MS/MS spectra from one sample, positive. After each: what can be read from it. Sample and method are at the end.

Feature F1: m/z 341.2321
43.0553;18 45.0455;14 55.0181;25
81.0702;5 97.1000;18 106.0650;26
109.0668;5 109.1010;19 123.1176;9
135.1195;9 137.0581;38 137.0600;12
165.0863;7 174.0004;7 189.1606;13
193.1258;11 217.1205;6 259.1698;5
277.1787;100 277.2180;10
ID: The ion is C19H33O5+. This ion alone may not settle the call.

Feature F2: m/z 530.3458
57.0334;8(C3H5O+) 57.0697;13(C4H9+) 71.0852;7(C5H11+)
85.1009;5(C6H13+) 155.0098;9(C3H8O5P+) 341.3047;100(C21H41O3+)
477.2988;19(C24H46O7P+ (loss of 2 H2O + NH3)) 495.3075;25(C24H48O8P+ (loss of H2O + NH3)) 513.3198;7(C24H50O9P+ (loss of NH3))
ID: Best ion formula, uncertain: C24H53NO9P+. This ion alone may not settle the call.

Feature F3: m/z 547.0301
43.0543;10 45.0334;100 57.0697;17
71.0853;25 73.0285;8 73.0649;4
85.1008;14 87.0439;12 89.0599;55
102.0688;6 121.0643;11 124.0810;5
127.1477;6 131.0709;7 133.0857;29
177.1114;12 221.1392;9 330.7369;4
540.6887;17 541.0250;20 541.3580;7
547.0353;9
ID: Low-mass fragments fit 133.0857 C6H13O3+, 127.1477 C9H19+, 89.0599 C4H9O2+, 87.0439 C4H7O2+, 85.1008 C6H13+, 73.0285 C3H5O2+, 71.0853 C5H11+, 57.0697 C4H9+, 45.0334 C2H5O+, 43.0543 C3H7+.
